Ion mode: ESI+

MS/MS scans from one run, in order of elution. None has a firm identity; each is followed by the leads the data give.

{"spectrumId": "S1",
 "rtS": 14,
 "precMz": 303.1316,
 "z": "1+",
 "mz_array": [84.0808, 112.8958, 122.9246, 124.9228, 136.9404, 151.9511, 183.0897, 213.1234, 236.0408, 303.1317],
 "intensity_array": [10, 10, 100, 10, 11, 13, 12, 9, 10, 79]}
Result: Low-mass fragments fit 84.0808 C5H10N+. No confident formula. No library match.

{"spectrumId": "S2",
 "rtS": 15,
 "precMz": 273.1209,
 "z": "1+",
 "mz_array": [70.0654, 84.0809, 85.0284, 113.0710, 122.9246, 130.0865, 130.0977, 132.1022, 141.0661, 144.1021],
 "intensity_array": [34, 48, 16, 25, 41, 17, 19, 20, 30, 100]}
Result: Ion C10H22KN2O4+, likely [M+K]+ of C10H22N2O4; structure open. This ion alone may not settle the call. Confidence 0.81.
Assigned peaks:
144.1021 = C7H14NO2+
141.0661 = C6H9N2O2+
132.1022 = C6H14NO2+
130.0865 = C6H12NO2+
113.0710 = C5H9N2O+
85.0284 = C4H5O2+
84.0809 = C5H10N+
70.0654 = C4H8N+

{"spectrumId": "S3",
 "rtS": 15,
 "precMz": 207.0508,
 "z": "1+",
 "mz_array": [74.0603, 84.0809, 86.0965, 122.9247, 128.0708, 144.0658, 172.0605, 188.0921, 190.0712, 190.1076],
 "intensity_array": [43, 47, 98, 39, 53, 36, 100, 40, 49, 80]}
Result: Low-mass fragments fit 172.0605 C7H10NO4+, 144.0658 C6H10NO3+, 128.0708 C6H10NO2+. No confident formula. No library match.

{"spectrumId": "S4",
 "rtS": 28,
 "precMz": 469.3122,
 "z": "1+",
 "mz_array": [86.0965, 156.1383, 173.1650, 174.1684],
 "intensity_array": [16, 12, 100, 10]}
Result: Low-mass fragments fit 173.1650 C9H21N2O+, 156.1383 C9H18NO+, 86.0965 C5H12N+. Candidate ion formulas, none certain: C21H45N2O9+, score 0.20; C21H38N10NaO+, score 0.09. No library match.

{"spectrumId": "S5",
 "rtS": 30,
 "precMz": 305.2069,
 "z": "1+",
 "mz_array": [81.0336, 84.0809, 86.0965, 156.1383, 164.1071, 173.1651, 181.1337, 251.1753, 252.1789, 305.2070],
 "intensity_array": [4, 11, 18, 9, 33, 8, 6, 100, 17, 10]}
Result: Neutral losses: 3 H2O to 251.1753. Candidate ion formulas, none certain: C14H29N2O5+, score 0.71. The first would be C14H28N2O5 as [M+H]+. If C14H29N2O5+: fragment formulas: 251.1753 C14H23N2O2+, 173.1651 C9H21N2O+, 164.1071 C10H14NO+, 156.1383 C9H18NO+, 86.0965 C5H12N+, 84.0809 C5H10N+. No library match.

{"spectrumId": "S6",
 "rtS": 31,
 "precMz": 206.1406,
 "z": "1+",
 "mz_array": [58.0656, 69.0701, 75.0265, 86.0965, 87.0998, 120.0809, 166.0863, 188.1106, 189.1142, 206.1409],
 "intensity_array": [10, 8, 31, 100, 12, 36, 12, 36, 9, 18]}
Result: Ion C9H21N2OS+, likely [M+H]+ of C9H20N2OS; structure open. Class: Carboximidic acids and derivatives. The selected precursor is its M+1 isotope peak. Confidence 0.90.

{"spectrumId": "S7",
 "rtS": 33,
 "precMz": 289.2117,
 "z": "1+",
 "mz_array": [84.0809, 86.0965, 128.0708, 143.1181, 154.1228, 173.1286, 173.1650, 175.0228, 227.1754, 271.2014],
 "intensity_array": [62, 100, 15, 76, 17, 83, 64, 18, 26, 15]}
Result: Ion formula probably C14H29N2O4+. Confidence 0.59.
Assigned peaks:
271.2014 = C14H27N2O3+ loss of H2O
227.1754 = C12H23N2O2+ loss of C2H6O2
173.1650 = C9H21N2O+
173.1286 = C8H17N2O2+
154.1228 = C9H16NO+
143.1181 = C7H15N2O+
128.0708 = C6H10NO2+
86.0965 = C5H12N+
84.0809 = C5H10N+

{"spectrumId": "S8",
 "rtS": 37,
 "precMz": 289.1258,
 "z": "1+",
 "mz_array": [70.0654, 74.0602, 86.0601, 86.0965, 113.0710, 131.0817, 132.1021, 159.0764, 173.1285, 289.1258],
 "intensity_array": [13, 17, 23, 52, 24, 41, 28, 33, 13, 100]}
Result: Low-mass fragments fit 173.1285 C8H17N2O2+, 159.0764 C6H11N2O3+, 132.1021 C6H14NO2+, 131.0817 C5H11N2O2+, 113.0710 C5H9N2O+, 86.0965 C5H12N+, 86.0601 C4H8NO+, 74.0602 C3H8NO+, 70.0654 C4H8N+. No confident formula. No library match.

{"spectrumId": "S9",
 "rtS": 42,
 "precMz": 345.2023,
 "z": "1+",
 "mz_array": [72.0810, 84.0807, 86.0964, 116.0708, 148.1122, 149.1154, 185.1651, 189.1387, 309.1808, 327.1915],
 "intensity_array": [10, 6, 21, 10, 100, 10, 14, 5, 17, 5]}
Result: Ion formula probably C16H29N2O6+. Confidence 0.68.
Assigned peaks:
327.1915 = C16H27N2O5+ loss of H2O
309.1808 = C16H25N2O4+ loss of 2 H2O
189.1387 = C12H17N2+
185.1651 = C10H21N2O+
148.1122 = C10H14N+
116.0708 = C5H10NO2+
86.0964 = C5H12N+
84.0807 = C5H10N+
72.0810 = C4H10N+

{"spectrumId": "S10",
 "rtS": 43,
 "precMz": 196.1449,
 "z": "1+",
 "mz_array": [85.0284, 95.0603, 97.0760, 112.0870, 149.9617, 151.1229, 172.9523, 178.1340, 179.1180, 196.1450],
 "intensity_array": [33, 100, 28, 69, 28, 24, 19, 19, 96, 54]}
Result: Neutral losses: NH3 to 179.1180, H2O to 178.1340, CH3NO to 151.1229. Candidate ion formulas, none certain: C10H18N3O+, score 0.87. The first would be C10H17N3O as [M+H]+. If C10H18N3O+: main product ions: 179.1180 C10H15N2O+, 178.1340 C10H16N3+, 151.1229 C9H15N2+, 112.0870 C5H10N3+, 97.0760 C5H9N2+, 95.0603 C5H7N2+. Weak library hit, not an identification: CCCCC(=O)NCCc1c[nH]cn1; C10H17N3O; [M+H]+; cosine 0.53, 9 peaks.

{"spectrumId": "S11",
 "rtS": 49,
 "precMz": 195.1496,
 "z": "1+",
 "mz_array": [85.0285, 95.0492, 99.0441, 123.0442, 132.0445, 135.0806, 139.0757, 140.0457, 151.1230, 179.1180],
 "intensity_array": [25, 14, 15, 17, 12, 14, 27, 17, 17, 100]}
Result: Low-mass fragments fit 151.1230 C9H15N2+, 135.0806 C9H11O+, 95.0492 C6H7O+. No confident formula. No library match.

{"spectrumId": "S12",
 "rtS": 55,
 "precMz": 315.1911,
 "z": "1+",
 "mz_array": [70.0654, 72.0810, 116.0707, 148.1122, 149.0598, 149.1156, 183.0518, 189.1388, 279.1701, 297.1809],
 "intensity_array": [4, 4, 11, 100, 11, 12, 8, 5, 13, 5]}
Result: Ion C15H27N2O5+, likely [M+H]+ of C15H26N2O5; structure open. This scan alone may not settle the call. Confidence 0.81.
Assigned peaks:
297.1809 = C15H25N2O4+ loss of H2O
279.1701 = C15H23N2O3+ loss of 2 H2O
189.1388 = C12H17N2+
149.0598 = C9H9O2+
148.1122 = C10H14N+
116.0707 = C5H10NO2+
72.0810 = C4H10N+
70.0654 = C4H8N+

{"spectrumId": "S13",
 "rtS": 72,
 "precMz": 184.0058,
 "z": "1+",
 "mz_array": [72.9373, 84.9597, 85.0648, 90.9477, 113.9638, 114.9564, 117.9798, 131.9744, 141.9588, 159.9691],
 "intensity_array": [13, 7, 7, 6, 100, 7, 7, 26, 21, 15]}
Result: Reads as inorganic or metal-containing ion. Confidence 0.80.

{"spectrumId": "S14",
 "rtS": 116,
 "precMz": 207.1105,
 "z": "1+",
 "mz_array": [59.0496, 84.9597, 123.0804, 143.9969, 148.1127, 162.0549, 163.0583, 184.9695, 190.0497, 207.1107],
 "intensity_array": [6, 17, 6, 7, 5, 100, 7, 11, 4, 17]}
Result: Ion formula C9H16N2NaO2+; adduct and structure open. This ion alone may not settle the call. Much of the strong signal is not assigned to this ion.

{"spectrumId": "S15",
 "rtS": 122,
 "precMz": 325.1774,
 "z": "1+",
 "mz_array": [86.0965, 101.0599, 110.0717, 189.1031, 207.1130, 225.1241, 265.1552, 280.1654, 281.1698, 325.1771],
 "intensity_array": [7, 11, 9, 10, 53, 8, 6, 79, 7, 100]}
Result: Low-mass fragments fit 110.0717 C5H8N3+, 101.0599 C5H9O2+, 86.0965 C5H12N+. No confident formula. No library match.

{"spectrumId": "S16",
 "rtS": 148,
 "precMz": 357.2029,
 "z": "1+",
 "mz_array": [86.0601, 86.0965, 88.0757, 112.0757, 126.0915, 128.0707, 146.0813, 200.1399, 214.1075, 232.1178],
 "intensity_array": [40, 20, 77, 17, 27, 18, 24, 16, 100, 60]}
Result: Low-mass fragments fit 146.0813 C6H12NO3+, 128.0707 C6H10NO2+, 126.0915 C7H12NO+, 112.0757 C6H10NO+, 88.0757 C4H10NO+, 86.0965 C5H12N+, 86.0601 C4H8NO+. No confident formula. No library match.

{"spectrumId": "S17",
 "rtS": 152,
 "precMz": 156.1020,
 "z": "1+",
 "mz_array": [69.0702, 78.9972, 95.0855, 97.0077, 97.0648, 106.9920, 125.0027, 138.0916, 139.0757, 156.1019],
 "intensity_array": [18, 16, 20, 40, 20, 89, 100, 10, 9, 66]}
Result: Ion C8H14NO2+, likely [M+H]+ of C8H13NO2; structure open. Much of the strong signal is not assigned to this ion.

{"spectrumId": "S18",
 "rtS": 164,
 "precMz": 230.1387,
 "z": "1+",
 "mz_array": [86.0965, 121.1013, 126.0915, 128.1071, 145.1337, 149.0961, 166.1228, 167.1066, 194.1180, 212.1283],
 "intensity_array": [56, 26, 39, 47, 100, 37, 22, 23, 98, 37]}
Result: Ion C11H20NO4+, likely [M+H]+ of C11H19NO4; structure open. Confidence 0.84.
Assigned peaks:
212.1283 = C11H18NO3+ loss of H2O
194.1180 = C11H16NO2+ loss of 2 H2O
167.1066 = C10H15O2+ loss of CH5NO2
166.1228 = C10H16NO+ loss of CH2O2 + H2O
149.0961 = C10H13O+ loss of CH7NO3
128.1071 = C7H14NO+
126.0915 = C7H12NO+
121.1013 = C9H13+
86.0965 = C5H12N+

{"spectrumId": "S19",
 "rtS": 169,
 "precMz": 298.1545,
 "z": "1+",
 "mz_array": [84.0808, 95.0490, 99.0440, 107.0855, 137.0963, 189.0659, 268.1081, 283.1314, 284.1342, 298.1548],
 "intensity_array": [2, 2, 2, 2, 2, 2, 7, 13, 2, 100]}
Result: Ion formula probably C17H20N3O2+. Confidence 0.59.
Assigned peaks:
298.1548 = precursor
283.1314 = C16H17N3O2+•
268.1081 = C15H14N3O2+ loss of C2H6
189.0659 = C10H9N2O2+
137.0963 = C9H13O+
107.0855 = C8H11+
99.0440 = C5H7O2+
95.0490 = C6H7O+
84.0808 = C5H10N+

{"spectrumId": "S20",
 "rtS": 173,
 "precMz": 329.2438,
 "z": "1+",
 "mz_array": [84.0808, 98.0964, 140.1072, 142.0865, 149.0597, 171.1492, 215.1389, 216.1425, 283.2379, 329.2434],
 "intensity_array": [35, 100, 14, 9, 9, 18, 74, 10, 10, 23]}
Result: Ion formula probably C17H33N2O4+. Confidence 0.54.
Assigned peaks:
329.2434 = precursor
283.2379 = C16H31N2O2+ loss of CH2O2
215.1389 = C10H19N2O3+
171.1492 = C9H19N2O+
149.0597 = C9H9O2+
142.0865 = C7H12NO2+
140.1072 = C8H14NO+
98.0964 = C6H12N+
84.0808 = C5H10N+

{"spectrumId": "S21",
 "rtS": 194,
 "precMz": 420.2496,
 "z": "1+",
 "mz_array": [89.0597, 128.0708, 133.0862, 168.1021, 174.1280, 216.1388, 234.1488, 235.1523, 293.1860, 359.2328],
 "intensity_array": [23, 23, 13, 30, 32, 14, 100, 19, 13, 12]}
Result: Ion formula probably C22H34N3O5+. Confidence 0.76.
Assigned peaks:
359.2328 = C21H31N2O3+ loss of CH3NO2
293.1860 = C16H25N2O3+
234.1488 = C14H20NO2+
216.1388 = C14H18NO+
174.1280 = C12H16N+
168.1021 = C9H14NO2+
128.0708 = C6H10NO2+

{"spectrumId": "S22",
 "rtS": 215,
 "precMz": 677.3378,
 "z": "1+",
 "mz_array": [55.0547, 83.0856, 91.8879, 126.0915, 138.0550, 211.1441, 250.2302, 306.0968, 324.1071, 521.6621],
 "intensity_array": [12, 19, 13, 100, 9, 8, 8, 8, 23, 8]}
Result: Low-mass fragments fit 138.0550 C7H8NO2+, 126.0915 C7H12NO+, 83.0856 C6H11+, 55.0547 C4H7+. No confident formula. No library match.

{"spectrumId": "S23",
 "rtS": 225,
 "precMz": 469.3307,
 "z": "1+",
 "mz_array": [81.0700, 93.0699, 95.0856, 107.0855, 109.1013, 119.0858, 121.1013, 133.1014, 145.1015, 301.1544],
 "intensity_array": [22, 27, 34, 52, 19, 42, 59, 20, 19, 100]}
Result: Ion formula C30H45O4+; adduct and structure open. Confidence 1.00.
Assigned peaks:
145.1015 = C11H13+
133.1014 = C10H13+
121.1013 = C9H13+
119.0858 = C9H11+
109.1013 = C8H13+
107.0855 = C8H11+
95.0856 = C7H11+
93.0699 = C7H9+
81.0700 = C6H9+

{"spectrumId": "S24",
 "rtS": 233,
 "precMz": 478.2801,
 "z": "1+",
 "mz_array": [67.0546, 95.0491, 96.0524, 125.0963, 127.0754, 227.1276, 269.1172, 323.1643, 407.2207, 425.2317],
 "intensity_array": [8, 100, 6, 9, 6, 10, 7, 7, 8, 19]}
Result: Ion formula probably C26H40NO7+. Confidence 0.81.
Assigned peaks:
425.2317 = C26H33O5+ loss of 2 H2O + NH3
407.2207 = C26H31O4+ loss of H9NO3
227.1276 = C12H19O4+
127.0754 = C7H11O2+
125.0963 = C8H13O+
95.0491 = C6H7O+
67.0546 = C5H7+

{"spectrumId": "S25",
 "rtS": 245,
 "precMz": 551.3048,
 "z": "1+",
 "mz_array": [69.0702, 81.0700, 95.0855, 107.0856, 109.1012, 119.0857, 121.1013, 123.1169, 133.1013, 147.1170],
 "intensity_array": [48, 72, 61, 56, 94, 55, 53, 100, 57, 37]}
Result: Low-mass fragments fit 147.1170 C11H15+, 133.1013 C10H13+, 123.1169 C9H15+, 121.1013 C9H13+, 119.0857 C9H11+, 109.1012 C8H13+, 107.0856 C8H11+, 95.0855 C7H11+, 81.0700 C6H9+, 69.0702 C5H9+. Candidate ion formulas, none certain: C26H47O12+, score 0.33. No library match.

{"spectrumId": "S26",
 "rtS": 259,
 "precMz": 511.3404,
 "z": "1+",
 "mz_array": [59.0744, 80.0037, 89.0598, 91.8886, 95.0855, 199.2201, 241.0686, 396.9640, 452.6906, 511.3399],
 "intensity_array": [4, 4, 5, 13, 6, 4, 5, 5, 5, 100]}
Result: Ion formula C30H48NaO5+; adduct and structure open. This ion alone may not settle the call.

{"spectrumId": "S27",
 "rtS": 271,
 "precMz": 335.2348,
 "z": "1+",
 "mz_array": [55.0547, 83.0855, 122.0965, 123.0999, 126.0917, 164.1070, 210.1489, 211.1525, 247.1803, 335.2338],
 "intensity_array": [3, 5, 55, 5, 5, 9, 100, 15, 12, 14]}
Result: Low-mass fragments fit 164.1070 C10H14NO+, 122.0965 C8H12N+. No confident formula. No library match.

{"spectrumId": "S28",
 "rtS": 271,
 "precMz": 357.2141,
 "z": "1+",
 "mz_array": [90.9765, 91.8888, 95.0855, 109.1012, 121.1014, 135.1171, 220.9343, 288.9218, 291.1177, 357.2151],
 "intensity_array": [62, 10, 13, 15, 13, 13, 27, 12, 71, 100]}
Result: Low-mass fragments fit 135.1171 C10H15+, 121.1014 C9H13+, 109.1012 C8H13+, 95.0855 C7H11+. No confident formula. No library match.

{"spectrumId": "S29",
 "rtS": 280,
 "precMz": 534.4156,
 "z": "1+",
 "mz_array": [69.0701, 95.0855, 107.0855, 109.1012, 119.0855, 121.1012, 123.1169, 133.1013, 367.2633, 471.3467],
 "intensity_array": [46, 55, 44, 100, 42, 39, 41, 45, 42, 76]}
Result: Ion formula probably C32H56NO5+. Confidence 0.60.
Assigned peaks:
471.3467 = C30H47O4+ loss of C2H9NO
133.1013 = C10H13+
123.1169 = C9H15+
121.1012 = C9H13+
119.0855 = C9H11+
109.1012 = C8H13+
107.0855 = C8H11+
95.0855 = C7H11+
69.0701 = C5H9+

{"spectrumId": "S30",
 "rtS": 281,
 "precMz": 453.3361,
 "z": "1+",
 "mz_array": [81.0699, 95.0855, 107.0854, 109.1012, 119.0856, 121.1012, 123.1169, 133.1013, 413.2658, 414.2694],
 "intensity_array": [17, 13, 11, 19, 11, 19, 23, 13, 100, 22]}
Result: Ion formula C30H45O3+; adduct and structure open. Confidence 0.98.
Assigned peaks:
133.1013 = C10H13+
123.1169 = C9H15+
121.1012 = C9H13+
119.0856 = C9H11+
109.1012 = C8H13+
107.0854 = C8H11+
95.0855 = C7H11+
81.0699 = C6H9+

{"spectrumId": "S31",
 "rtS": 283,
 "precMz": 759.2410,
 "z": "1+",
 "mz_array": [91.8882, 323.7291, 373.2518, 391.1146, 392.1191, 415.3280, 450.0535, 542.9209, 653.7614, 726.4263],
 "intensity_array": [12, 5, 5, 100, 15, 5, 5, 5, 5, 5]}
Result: Ion formula probably C42H40NaO12+. Confidence 0.76.
Assigned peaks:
391.1146 = C21H20NaO6+
373.2518 = C27H33O+

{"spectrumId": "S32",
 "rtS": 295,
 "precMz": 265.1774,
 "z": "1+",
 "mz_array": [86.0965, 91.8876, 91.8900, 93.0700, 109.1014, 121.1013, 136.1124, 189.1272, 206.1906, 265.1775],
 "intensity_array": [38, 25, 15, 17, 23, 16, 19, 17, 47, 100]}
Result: Low-mass fragments fit 109.1014 C8H13+, 86.0965 C5H12N+. No confident formula. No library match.

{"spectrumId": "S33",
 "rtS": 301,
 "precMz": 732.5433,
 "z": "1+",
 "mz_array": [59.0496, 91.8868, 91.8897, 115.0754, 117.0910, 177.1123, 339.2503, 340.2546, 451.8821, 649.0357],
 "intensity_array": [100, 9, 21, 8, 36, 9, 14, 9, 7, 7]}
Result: [M+NH4]+ of C36H74O13; best candidate, uncertain: PPG (12), CC(O)COC(C)COC(C)COC(C)COC(C)COC(C)COC(C)COC(C)COC(C)COC(C)COC(C)COC(C)CO. This scan alone may not settle the call. Confidence 0.60.
Chance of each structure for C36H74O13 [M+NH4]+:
PPG (12), CC(O)COC(C)COC(C)COC(C)COC(C)COC(C)COC(C)COC(C)COC(C)COC(C)COC(C)COC(C)CO 0.60
something else 0.40
Assigned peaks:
177.1123 = C8H17O4+
117.0910 = C6H13O2+
115.0754 = C6H11O2+
59.0496 = C3H7O+

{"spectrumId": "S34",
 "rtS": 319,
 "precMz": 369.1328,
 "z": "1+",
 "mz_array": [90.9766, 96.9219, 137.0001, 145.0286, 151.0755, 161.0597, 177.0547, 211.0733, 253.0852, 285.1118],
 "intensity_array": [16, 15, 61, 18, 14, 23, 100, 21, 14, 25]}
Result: Tentatively curcumin, COc1cc(C=CC(=O)CC(=O)C=Cc2ccc(O)c(OC)c2)ccc1O or a related isomer (C21H20O6, [M+H]+). Confidence 0.70.
Chance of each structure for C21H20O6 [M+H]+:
curcumin, COc1cc(C=CC(=O)CC(=O)C=Cc2ccc(O)c(OC)c2)ccc1O 0.07
COc1ccc(C=CC(=O)CC(=O)C=Cc2ccc(O)c(OC)c2)cc1O 0.03
COc1ccc(C=CC(=O)CC(=O)C=Cc2cccc(O)c2OC)cc1O 0.03
1,7-bis(3-hydroxy-4-methoxyphenyl)hepta-1,6-diene-3,5-dione, COc1ccc(C=CC(=O)CC(=O)C=Cc2ccc(OC)c(O)c2)cc1O 0.03
something else 0.84
Assigned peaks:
285.1118 = C17H17O4+ loss of C4H4O2
253.0852 = C16H13O3+
177.0547 = C10H9O3+
161.0597 = C10H9O2+
151.0755 = C9H11O2+
145.0286 = C9H5O2+
